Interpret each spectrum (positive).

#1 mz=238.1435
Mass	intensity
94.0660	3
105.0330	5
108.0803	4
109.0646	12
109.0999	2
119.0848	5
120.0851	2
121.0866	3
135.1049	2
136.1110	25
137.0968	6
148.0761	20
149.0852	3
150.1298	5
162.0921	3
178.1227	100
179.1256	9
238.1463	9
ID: Likely formula C13H19NO3 ([M+H]+, ion C13H20NO3+). Observed at 327 s.
Peak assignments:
  105.0330: C7H5O+
  108.0803: C7H10N+
  109.0646: C7H9O+
  119.0848: C9H11+
  136.1110: C9H14N+
  137.0968: C9H13O+
  148.0761: C9H10NO+
  178.1227: C11H16NO+
  238.1463: C13H20NO3+ (precursor)

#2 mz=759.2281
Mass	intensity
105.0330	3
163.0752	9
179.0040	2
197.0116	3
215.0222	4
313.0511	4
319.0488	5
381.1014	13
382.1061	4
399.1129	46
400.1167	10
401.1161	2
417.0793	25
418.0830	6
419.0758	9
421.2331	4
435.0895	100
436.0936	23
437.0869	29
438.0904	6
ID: Candidate ion formulas, none certain: C32H43N2O17S+ (100% of fragment height). Observed at 434 s.

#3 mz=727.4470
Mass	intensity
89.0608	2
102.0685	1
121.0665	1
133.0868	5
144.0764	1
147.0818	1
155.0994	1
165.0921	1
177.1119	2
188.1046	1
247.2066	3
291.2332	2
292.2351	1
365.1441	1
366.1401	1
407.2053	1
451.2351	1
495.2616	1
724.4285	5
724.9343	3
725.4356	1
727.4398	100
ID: Low-mass fragments fit 165.0921 C10H13O2+, 144.0764 C5H10N3O2+, 133.0868 C6H13O3+, 89.0608 C4H9O2+. Possible markers: 133.0868 (polyethylene glycol unit), 89.0608 (polyethylene glycol unit). Observed at 444 s.

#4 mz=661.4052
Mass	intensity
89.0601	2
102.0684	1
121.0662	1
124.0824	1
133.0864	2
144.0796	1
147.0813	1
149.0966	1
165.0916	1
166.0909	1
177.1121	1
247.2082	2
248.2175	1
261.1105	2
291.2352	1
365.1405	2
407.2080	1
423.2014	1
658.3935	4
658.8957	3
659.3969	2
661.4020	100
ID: Low-mass fragments fit 149.0966 C10H13O+, 133.0864 C6H13O3+, 89.0601 C4H9O2+. Possible markers: 133.0864 (polyethylene glycol unit), 89.0601 (polyethylene glycol unit). Observed at 446 s.

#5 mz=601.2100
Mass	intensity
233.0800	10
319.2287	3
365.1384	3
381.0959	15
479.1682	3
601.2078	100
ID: Candidate ion formulas, none certain: C34H33O10+ (100% of fragment height). Observed at 455 s.

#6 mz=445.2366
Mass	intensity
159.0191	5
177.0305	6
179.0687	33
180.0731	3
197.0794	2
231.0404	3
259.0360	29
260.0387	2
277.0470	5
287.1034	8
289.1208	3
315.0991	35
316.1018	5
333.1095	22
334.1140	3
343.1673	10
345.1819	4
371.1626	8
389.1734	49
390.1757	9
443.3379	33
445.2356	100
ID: The ion is C20H39NaO7P+. Observed at 476 s.

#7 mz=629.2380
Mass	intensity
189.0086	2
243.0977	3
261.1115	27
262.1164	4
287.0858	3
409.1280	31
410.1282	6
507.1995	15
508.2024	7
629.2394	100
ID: Tentative composition C34H38NaO10+. Observed at 491 s.
Peak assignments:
  243.0977: C13H16NaO3+
  629.2394: C34H38NaO10+ (precursor)

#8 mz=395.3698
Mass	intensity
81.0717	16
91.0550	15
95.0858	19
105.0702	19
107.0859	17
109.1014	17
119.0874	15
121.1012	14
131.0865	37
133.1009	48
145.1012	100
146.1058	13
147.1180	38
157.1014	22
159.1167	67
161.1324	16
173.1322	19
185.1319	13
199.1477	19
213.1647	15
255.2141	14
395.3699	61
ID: Tentative composition C29H47+. Observed at 494 s.
Candidates, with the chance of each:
  Ikshusterol, CCC(CCC(C)C1CCC2C3C(O)C=C4CC(O)CCC4(C)C3CCC12C)C(C)C as [M+H-2H2O]+ (0.19)
  Stigmast-4-ene-3,6-diol, CCC(CCC(C)C1CCC2C3CC(O)C4=CC(O)CCC4(C)C3CCC12C)C(C)C as [M+H-2H2O]+ (0.04)
  CCC(CCC(C)C1CCC2C3C=CC4=CC=CCC4(C)C3CCC12C)C(C)C as [M+H]+ (0.04)
  other (0.73)
Peak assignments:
  91.0550: C7H7+
  95.0858: C7H11+
  105.0702: C8H9+
  107.0859: C8H11+
  109.1014: C8H13+
  121.1012: C9H13+
  131.0865: C10H11+
  133.1009: C10H13+
  145.1012: C11H13+
  157.1014: C12H13+
  159.1167: C12H15+
  161.1324: C12H17+
  173.1322: C13H17+
  185.1319: C14H17+
  199.1477: C15H19+
  213.1647: C16H21+
  395.3699: C29H47+ (precursor)

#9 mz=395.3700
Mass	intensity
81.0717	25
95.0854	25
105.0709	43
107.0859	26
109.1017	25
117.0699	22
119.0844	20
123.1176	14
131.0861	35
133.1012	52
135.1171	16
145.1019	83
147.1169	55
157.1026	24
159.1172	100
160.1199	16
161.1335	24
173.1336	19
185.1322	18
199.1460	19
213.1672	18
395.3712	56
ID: Candidate ion formulas, none certain: C29H47+ (76% of fragment height). Low-mass fragments fit 173.1336 C13H17+, 161.1335 C12H17+, 159.1172 C12H15+, 147.1169 C11H15+, 145.1019 C11H13+, 135.1171 C10H15+, 133.1012 C10H13+, 131.0861 C10H11+, 123.1176 C9H15+, 117.0699 C9H9+, 109.1017 C8H13+, 107.0859 C8H11+, 105.0709 C8H9+, 95.0854 C7H11+. Observed at 502 s.

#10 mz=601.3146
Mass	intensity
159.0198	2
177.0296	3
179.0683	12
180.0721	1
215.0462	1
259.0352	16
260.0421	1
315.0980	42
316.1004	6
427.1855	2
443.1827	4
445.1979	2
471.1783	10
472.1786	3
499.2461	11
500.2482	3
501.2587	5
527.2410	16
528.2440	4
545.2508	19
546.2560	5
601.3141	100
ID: Likely formula C28H51O10P ([M+Na]+, ion C28H51NaO10P+). Observed at 521 s.
Peak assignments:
  177.0296: C4H11NaO4P+
  179.0683: C8H12NaO3+
  427.1855: C19H33NaO7P+
  443.1827: C19H33NaO8P+
  471.1783: C20H33NaO9P+
  527.2410: C24H41NaO9P+
  545.2508: C24H43NaO10P+
  601.3141: C28H51NaO10P+ (precursor)

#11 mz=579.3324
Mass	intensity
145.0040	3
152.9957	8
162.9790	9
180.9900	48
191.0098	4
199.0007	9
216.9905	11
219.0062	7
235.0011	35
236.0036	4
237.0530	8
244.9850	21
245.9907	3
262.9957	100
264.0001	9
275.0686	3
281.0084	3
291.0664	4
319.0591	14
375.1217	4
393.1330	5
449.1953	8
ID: Tentative composition C28H52O10P+. Observed at 522 s.
Peak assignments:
  152.9957: C3H6O5P+
  162.9790: C4H4O5P+
  180.9900: C4H6O6P+
  199.0007: C4H8O7P+
  216.9905: C7H6O6P+
  237.0530: C8H14O6P+
  244.9850: C8H6O7P+
  393.1330: C16H26O9P+
  449.1953: C20H34O9P+

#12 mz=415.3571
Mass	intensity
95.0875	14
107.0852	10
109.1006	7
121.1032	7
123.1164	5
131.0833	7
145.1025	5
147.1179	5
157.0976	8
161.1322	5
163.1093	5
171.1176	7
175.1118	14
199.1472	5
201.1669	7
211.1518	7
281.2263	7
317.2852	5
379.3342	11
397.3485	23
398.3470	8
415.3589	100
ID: Likely formula C28H46O2 ([M+H]+, ion C28H47O2+). Observed at 576 s.
Candidates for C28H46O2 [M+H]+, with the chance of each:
  CC(C)=C(C)CCC(C)C1C(O)CC2C3CC=C4CC(O)CCC4(C)C3CCC21C (0.13)
  C=C1C(O)CC(=CC=C2CCCC3(C)C2CCC3C(C)CCCC(C)(C)C)CC1O (0.05)
  CC(C)CCCC(C)C1CCC2C3=CC=C4CC(O)C(C)C(O)C4(C)C3CCC21C (0.04)
  other (0.78)
Peak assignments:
  107.0852: C8H11+
  109.1006: C8H13+
  123.1164: C9H15+
  147.1179: C11H15+
  161.1322: C12H17+
  171.1176: C13H15+
  175.1118: C12H15O+
  199.1472: C15H19+
  317.2852: C22H37O+
  379.3342: C28H43+
  397.3485: C28H45O+
  415.3589: C28H47O2+ (precursor)

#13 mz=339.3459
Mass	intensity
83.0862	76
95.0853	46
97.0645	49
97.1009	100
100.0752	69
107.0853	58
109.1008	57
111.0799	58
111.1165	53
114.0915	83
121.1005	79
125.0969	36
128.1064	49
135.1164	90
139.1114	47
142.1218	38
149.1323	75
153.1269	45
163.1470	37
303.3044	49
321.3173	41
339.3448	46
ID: Low-mass fragments fit 135.1164 C10H15+, 125.0969 C8H13O+, 121.1005 C9H13+, 111.1165 C8H15+, 109.1008 C8H13+, 107.0853 C8H11+, 97.1009 C7H13+, 95.0853 C7H11+, 83.0862 C6H11+. Observed at 579 s.

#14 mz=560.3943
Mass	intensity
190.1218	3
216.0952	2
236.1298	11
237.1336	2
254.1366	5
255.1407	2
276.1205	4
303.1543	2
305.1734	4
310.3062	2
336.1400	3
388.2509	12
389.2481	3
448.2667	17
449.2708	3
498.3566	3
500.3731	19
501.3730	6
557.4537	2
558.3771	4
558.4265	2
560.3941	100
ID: Likely formula C31H55NO6 ([M+Na]+, ion C31H55NNaO6+). Observed at 579 s.
Peak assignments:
  190.1218: C12H16NO+
  254.1366: C11H21NNaO4+
  276.1205: C13H19NNaO4+
  336.1400: C15H23NNaO6+
  448.2667: C23H39NNaO6+
  560.3941: C31H55NNaO6+ (precursor)

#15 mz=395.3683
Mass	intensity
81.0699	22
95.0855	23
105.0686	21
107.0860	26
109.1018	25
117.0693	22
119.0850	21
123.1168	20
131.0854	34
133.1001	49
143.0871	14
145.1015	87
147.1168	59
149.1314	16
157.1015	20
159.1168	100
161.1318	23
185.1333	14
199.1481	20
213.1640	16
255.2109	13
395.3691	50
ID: Tentative composition C29H47+. Observed at 584 s.
Candidates, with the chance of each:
  Ikshusterol, CCC(CCC(C)C1CCC2C3C(O)C=C4CC(O)CCC4(C)C3CCC12C)C(C)C as [M+H-2H2O]+ (0.19)
  Stigmast-4-ene-3,6-diol, CCC(CCC(C)C1CCC2C3CC(O)C4=CC(O)CCC4(C)C3CCC12C)C(C)C as [M+H-2H2O]+ (0.04)
  CCC(CCC(C)C1CCC2C3C=CC4=CC=CCC4(C)C3CCC12C)C(C)C as [M+H]+ (0.04)
  other (0.73)
Peak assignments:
  81.0699: C6H9+
  95.0855: C7H11+
  107.0860: C8H11+
  109.1018: C8H13+
  117.0693: C9H9+
  119.0850: C9H11+
  123.1168: C9H15+
  131.0854: C10H11+
  133.1001: C10H13+
  145.1015: C11H13+
  147.1168: C11H15+
  149.1314: C11H17+
  157.1015: C12H13+
  159.1168: C12H15+
  161.1318: C12H17+
  185.1333: C14H17+
  199.1481: C15H19+
  213.1640: C16H21+
  255.2109: C19H27+
  395.3691: C29H47+ (precursor)

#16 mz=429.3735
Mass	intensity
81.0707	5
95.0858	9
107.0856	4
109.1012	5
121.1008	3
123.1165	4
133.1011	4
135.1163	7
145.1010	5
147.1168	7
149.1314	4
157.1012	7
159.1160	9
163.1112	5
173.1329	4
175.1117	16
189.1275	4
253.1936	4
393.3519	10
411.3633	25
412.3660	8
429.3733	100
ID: [M+H]+ of C29H48O2; a weak lead is CCC(CCC(C)C1CCC2C3C(=O)C=C4CC(O)CCC4(C)C3CCC12C)C(C)C or something close to it. Observed at 592 s.
Candidates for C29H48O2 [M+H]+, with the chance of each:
  CCC(CCC(C)C1CCC2C3C(=O)C=C4CC(O)CCC4(C)C3CCC12C)C(C)C (0.24)
  6alpha-hydroxystigmast-4-en-3-one, CCC(CCC(C)C1CCC2C3CC(O)C4=CC(=O)CCC4(C)C3CCC12C)C(C)C (0.10)
  CCC(CCC(C)C1CCC2C3C(C=O)=C4CC(O)CCC4(C)C3CCC12C)C(C)C (0.05)
  other (0.61)
Peak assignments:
  81.0707: C6H9+
  95.0858: C7H11+
  107.0856: C8H11+
  109.1012: C8H13+
  121.1008: C9H13+
  123.1165: C9H15+
  133.1011: C10H13+
  135.1163: C10H15+
  145.1010: C11H13+
  147.1168: C11H15+
  157.1012: C12H13+
  159.1160: C12H15+
  163.1112: C11H15O+
  173.1329: C13H17+
  175.1117: C12H15O+
  189.1275: C13H17O+
  393.3519: C29H45+
  411.3633: C29H47O+
  429.3733: C29H49O2+ (precursor)

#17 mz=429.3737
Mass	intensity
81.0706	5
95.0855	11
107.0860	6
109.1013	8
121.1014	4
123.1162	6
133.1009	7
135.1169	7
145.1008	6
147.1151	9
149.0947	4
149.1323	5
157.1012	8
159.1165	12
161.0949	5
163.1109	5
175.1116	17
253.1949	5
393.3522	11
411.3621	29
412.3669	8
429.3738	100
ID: [M+H]+ of C29H48O2; a weak lead is CCC(CCC(C)C1CCC2C3C(=O)C=C4CC(O)CCC4(C)C3CCC12C)C(C)C or something close to it. Observed at 593 s.
Candidates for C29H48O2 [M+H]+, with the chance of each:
  CCC(CCC(C)C1CCC2C3C(=O)C=C4CC(O)CCC4(C)C3CCC12C)C(C)C (0.24)
  6alpha-hydroxystigmast-4-en-3-one, CCC(CCC(C)C1CCC2C3CC(O)C4=CC(=O)CCC4(C)C3CCC12C)C(C)C (0.10)
  CCC(CCC(C)C1CCC2C3C(C=O)=C4CC(O)CCC4(C)C3CCC12C)C(C)C (0.05)
  other (0.61)
Peak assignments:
  81.0706: C6H9+
  95.0855: C7H11+
  107.0860: C8H11+
  109.1013: C8H13+
  121.1014: C9H13+
  123.1162: C9H15+
  133.1009: C10H13+
  135.1169: C10H15+
  145.1008: C11H13+
  149.1323: C11H17+
  157.1012: C12H13+
  159.1165: C12H15+
  163.1109: C11H15O+
  175.1116: C12H15O+
  393.3522: C29H45+
  411.3621: C29H47O+
  429.3738: C29H49O2+ (precursor)

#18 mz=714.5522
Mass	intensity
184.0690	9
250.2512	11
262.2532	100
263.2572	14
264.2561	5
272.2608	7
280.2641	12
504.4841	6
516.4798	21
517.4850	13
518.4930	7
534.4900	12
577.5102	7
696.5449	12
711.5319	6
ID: A weak lead: HexCer 34:2;O3, C40H75NO9, [M+H]+. Observed at 594 s.
Peak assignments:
  262.2532: C18H32N+
  280.2641: C18H34NO+
  516.4798: C34H62NO2+
  518.4930: C34H64NO2+
  534.4900: C34H64NO3+
  696.5449: C40H74NO8+

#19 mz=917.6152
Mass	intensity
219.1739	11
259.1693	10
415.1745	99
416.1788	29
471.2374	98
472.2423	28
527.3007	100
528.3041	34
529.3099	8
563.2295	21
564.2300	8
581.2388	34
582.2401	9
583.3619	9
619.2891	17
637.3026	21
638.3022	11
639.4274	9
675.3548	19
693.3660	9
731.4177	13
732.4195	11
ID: [M+H]+ of C56H84O10; best candidate, uncertain: CC(C)(C)c1cc(CCC(=O)OCC(CO)(COC(=O)CCc2cc(C(C)(C)C)c(O)c(C(C)(C)C)c2)COC(=O)CCc2cc(C(C)(C)C)c(O)c(C(C)(C)C)c2)cc(C(C)(C)C)c1O. A better scan would help confirm this. Observed at 606 s.
Candidates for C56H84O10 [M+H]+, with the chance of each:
  CC(C)(C)c1cc(CCC(=O)OCC(CO)(COC(=O)CCc2cc(C(C)(C)C)c(O)c(C(C)(C)C)c2)COC(=O)CCc2cc(C(C)(C)C)c(O)c(C(C)(C)C)c2)cc(C(C)(C)C)c1O (0.60)
  other (0.40)
Peak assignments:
  219.1739: C15H23O+
  259.1693: C17H23O2+
  415.1745: C23H27O7+
  471.2374: C27H35O7+
  527.3007: C31H43O7+
  563.2295: C32H35O9+
  581.2388: C32H37O10+
  583.3619: C35H51O7+
  619.2891: C36H43O9+
  637.3026: C36H45O10+
  639.4274: C39H59O7+
  675.3548: C40H51O9+
  693.3660: C40H53O10+
  731.4177: C44H59O9+
  732.4195: C44H60O9+•

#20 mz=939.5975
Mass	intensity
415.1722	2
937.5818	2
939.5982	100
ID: Tentative composition C56H84NaO10+. This ion alone may not settle the call. Observed at 607 s.

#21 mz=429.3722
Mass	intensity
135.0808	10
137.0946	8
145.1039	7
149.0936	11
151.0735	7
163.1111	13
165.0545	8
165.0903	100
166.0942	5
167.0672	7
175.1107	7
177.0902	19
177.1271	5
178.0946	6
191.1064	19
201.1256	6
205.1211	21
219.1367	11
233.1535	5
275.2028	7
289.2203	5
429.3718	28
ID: Tentative composition C29H49O2+. Observed at 628 s.
Candidates, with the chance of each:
  Cc1c(C)c2c(c(C)c1O)C=CC(C)(CCCC(C)CCCC(C)CCCC(C)C)O2 as [M+H]+ (0.30)
  Tocopherylquinone, CC1=C(C)C(=O)C(CCC(C)(O)CCCC(C)CCCC(C)CCCC(C)C)=C(C)C1=O as [M+H-H2O]+ (0.07)
  other (0.63)
Peak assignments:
  135.0808: C9H11O+
  163.1111: C11H15O+
  165.0903: C10H13O2+
  175.1107: C12H15O+
  177.0902: C11H13O2+
  177.1271: C12H17O+
  191.1064: C12H15O2+
  205.1211: C13H17O2+
  219.1367: C14H19O2+
  233.1535: C15H21O2+
  429.3718: C29H49O2+ (precursor)

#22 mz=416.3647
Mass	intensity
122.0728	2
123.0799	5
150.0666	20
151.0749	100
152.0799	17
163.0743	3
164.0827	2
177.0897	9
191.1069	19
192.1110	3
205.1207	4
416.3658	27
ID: Candidate ion formulas, none certain: C26H46N3O+ (72% of fragment height). Observed at 646 s.

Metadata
Species: Homo sapiens
MS platform: maXis
Study design: Untargeted LC-MS/MS metabolomics of human fecal samples extracted with methanol.
Preparation in this study: Standard methanol extraction of feces; C18 reversed-phase UHPLC; Bruker maXis Impact Q-TOF, positive mode LC-MS/MS.
Run details: method: C18 RP-UHPLC, positive mode, maXis Impact; material: feces; extract: methanol
Dataset: DDW fecal samples
Repository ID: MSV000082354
